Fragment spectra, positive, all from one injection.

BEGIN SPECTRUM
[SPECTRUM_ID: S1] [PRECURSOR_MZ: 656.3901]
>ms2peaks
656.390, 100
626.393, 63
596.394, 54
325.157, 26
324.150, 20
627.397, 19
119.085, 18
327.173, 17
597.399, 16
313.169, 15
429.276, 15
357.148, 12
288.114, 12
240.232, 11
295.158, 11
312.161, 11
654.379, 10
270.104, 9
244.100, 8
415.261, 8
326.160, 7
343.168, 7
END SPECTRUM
Small ions: 119.085 C9H11+. No confident formula. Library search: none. Retention time: 19.2 min.

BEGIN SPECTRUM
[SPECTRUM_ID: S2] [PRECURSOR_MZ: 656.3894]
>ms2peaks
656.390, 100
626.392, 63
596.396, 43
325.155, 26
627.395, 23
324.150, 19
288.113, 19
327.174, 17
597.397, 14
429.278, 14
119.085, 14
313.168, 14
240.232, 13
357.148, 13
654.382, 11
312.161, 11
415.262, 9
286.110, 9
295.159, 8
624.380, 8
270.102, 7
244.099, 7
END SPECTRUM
Small ions: 119.085 C9H11+. No confident formula. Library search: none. Retention time: 19.2 min.

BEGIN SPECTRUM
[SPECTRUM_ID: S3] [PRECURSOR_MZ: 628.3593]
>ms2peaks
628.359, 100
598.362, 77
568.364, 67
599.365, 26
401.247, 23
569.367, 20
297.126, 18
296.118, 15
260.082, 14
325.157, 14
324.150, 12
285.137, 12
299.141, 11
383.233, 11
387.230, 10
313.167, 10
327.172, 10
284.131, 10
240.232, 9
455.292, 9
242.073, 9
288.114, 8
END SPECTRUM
No confident formula. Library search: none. Retention time: 19.2 min.

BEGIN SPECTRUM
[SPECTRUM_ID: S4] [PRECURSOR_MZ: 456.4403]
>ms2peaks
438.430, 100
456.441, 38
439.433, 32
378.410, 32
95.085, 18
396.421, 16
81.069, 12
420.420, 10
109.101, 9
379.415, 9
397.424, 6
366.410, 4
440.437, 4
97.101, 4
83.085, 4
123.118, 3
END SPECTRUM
Precursor loses H2O to 438.430, C2H4O2 to 396.421. Fragments: 438.430 C28H56NO2+, 378.410 C26H52N+, 95.085 C7H11+. Likely the lipid Cer 28:0;O2 (C28H57NO3, [M+H]+). Confidence 0.85. Retention time: 19.2 min.

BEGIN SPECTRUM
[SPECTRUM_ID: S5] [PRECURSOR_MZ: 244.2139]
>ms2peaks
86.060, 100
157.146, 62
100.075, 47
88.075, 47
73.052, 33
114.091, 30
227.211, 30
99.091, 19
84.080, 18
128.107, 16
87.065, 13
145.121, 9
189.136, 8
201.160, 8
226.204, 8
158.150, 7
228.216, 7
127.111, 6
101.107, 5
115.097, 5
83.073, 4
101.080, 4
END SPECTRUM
Small ions: 101.107 C5H13N2+, 99.091 C5H11N2+. Ranked ion formulas (unconfirmed): C11H26N5O+ (score 0.25, explains 74%). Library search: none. Retention time: 19.2 min.

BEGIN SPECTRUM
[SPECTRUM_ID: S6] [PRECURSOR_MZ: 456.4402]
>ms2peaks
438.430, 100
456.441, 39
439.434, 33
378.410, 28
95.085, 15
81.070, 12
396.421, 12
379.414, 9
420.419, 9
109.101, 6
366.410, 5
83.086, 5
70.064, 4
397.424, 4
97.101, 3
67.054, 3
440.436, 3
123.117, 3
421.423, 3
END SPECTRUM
Precursor loses H2O to 438.430, C2H4O2 to 396.421. Assigned ions: 438.430 C28H56NO2+, 378.410 C26H52N+, 95.085 C7H11+, 81.070 C6H9+. Likely the lipid Cer 28:0;O2 (C28H57NO3, [M+H]+). Confidence 0.85. Retention time: 19.2 min.

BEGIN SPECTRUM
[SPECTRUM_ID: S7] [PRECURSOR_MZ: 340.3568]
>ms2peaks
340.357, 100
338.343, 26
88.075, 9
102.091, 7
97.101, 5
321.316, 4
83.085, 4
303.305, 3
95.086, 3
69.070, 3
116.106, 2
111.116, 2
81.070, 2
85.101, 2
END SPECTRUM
Main product ions: 102.091 C5H12NO+, 97.101 C7H13+, 88.075 C4H10NO+, 83.085 C6H11+. C22H46NO+; most likely C22H45NO as [M+H]+. No structure assigned. Retention time: 19.2 min.

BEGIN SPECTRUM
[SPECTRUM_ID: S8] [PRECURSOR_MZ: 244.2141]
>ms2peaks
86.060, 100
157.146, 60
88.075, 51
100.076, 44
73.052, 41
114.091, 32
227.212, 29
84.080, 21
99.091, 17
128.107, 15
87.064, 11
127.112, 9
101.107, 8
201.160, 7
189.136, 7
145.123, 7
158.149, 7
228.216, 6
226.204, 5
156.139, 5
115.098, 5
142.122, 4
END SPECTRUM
Small ions: 101.107 C5H13N2+, 99.091 C5H11N2+. Ranked ion formulas (unconfirmed): C11H26N5O+ (score 0.25, explains 70%). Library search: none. Retention time: 19.2 min.

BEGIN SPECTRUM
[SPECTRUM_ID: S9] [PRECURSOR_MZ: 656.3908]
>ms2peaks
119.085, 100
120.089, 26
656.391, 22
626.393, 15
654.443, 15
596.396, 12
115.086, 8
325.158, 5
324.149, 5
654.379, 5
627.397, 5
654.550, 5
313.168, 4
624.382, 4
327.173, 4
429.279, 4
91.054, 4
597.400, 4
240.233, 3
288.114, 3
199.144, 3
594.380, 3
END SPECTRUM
Small ions: 119.085 C9H11+, 115.086 C5H11N2O+. No confident formula. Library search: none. Retention time: 19.3 min.

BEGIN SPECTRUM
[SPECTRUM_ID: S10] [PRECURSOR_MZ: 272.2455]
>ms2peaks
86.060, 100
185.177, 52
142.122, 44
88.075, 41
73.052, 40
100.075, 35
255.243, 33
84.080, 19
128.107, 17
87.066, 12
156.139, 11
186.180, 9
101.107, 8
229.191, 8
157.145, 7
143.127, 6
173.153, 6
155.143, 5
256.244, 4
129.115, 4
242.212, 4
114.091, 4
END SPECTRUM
Small ions: 101.107 C5H13N2+. No confident formula. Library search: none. Retention time: 19.3 min.

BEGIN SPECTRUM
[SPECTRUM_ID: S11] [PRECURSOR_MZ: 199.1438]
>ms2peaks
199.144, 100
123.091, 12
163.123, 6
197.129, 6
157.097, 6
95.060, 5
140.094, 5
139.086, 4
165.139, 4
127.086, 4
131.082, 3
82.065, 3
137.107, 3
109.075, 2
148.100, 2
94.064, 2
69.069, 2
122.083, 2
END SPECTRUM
Precursor loses 2 H2O to 163.123, C3H6 to 157.097, C5H8 to 131.082. Fragments: 163.123 C10H15N2+, 123.091 C7H11N2+. Best ion formula, uncertain: C10H19N2O2+. Confidence 0.76. Retention time: 19.3 min.

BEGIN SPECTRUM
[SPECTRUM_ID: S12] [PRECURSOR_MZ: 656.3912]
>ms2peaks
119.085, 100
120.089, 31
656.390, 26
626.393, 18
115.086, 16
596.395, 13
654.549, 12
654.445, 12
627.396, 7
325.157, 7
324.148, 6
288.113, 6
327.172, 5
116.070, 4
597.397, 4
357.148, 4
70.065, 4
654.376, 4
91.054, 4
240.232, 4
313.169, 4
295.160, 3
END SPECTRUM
Small ions: 119.085 C9H11+, 115.086 C5H11N2O+. No confident formula. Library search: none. Retention time: 19.3 min.

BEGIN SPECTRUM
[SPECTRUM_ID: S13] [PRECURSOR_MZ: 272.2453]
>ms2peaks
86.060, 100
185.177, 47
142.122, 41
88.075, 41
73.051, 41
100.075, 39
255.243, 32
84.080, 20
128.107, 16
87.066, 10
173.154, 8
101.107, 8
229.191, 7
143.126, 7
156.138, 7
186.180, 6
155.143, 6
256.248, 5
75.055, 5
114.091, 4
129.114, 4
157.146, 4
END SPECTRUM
Small ions: 101.107 C5H13N2+. No confident formula. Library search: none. Retention time: 19.3 min.

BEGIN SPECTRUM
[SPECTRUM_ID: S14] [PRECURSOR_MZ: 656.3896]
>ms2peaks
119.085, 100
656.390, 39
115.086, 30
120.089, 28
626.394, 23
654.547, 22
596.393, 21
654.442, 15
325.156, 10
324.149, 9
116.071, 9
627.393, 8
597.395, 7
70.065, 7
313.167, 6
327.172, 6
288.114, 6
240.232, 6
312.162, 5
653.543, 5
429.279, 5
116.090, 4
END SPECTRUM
Small ions: 119.085 C9H11+, 116.071 C5H10NO2+, 115.086 C5H11N2O+, 70.065 C4H8N+. No confident formula. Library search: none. Retention time: 19.3 min.

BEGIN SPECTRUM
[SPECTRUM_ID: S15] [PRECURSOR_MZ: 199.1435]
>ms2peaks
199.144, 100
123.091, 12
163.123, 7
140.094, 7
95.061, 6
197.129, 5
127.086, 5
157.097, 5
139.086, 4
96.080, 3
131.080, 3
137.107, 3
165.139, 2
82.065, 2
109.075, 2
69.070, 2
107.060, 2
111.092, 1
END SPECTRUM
Precursor loses 2 H2O to 163.123, C3H6 to 157.097, C5H8 to 131.080. Best ion formula, uncertain: C10H19N2O2+. Confidence 0.76. Retention time: 19.4 min.

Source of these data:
Species: Burkholderia cenocepacia
Acquired on: impact II
This injection: extract: ethyl acetate; medium: M9 minimal medium; strain: K56-2; genotype: wild type; method: positive mode, impact II
Project: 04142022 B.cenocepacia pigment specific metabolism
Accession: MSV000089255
